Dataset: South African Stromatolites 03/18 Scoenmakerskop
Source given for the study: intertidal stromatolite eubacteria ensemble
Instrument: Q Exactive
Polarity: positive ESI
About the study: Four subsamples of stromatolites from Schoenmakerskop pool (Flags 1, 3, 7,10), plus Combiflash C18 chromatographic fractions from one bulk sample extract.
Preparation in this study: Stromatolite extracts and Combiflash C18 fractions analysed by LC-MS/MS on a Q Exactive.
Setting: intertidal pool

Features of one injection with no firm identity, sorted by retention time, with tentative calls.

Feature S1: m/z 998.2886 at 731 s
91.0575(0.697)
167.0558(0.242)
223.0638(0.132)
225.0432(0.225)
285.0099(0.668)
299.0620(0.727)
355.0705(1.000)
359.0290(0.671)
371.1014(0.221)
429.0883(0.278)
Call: Likely siloxane background ion.

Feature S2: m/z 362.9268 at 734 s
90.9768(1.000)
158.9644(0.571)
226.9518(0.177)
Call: Likely inorganic or metal-containing ion.

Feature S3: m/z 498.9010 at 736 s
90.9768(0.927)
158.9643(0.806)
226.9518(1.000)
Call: Reads as salt cluster ion (C7H3O10F6Na6+).

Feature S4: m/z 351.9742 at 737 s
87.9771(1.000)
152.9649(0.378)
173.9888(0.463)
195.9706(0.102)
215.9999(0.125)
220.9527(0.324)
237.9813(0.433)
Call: Likely inorganic or metal-containing ion.

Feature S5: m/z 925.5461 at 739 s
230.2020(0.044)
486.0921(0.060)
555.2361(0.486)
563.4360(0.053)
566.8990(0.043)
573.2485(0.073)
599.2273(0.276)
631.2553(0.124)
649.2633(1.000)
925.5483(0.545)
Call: Tentative composition C55H74N4NaO7+. This ion alone may not settle the call.
Assigned peaks: m/z 925.5483 C55H74N4NaO7+ precursor; m/z 649.2633 C35H38N4NaO7+; m/z 599.2273 C34H32N4NaO5+

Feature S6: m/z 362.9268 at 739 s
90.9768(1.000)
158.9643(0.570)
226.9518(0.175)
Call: Reads as salt cluster ion (C5H5O10Na6+).

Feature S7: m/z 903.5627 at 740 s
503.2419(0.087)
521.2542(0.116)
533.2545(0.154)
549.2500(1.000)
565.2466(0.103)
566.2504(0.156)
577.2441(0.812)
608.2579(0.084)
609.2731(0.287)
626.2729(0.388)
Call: Likely formula C55H74N4O7 ([M+H]+, ion C55H75N4O7+).
Assigned peaks: m/z 626.2729 C35H38N4O7+•; m/z 609.2731 C35H37N4O6+; m/z 577.2441 C34H33N4O5+; m/z 565.2466 C33H33N4O5+; m/z 549.2500 C33H33N4O4+

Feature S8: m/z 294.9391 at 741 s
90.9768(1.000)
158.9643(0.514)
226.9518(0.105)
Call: Likely inorganic or metal-containing ion.

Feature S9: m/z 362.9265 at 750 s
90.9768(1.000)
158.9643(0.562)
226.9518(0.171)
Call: Reads as salt cluster ion (C5H5O10Na6+).

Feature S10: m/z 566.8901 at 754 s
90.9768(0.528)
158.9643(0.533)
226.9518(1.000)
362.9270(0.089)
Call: Likely inorganic or metal-containing ion.

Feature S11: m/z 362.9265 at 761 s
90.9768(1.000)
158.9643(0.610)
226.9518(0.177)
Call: Reads as salt cluster ion (C5H5O10Na6+).

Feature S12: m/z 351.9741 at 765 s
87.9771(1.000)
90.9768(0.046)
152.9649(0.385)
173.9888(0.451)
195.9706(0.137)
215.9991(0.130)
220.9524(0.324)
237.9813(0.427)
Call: Likely inorganic or metal-containing ion.

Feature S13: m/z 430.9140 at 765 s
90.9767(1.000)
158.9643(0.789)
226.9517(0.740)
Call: Reads as salt cluster ion (C6H6O12Na7+).

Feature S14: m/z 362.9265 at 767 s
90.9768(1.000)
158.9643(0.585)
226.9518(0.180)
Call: Likely inorganic or metal-containing ion.

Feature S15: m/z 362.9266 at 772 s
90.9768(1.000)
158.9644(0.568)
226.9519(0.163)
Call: Reads as salt cluster ion (C5H5O10Na6+).
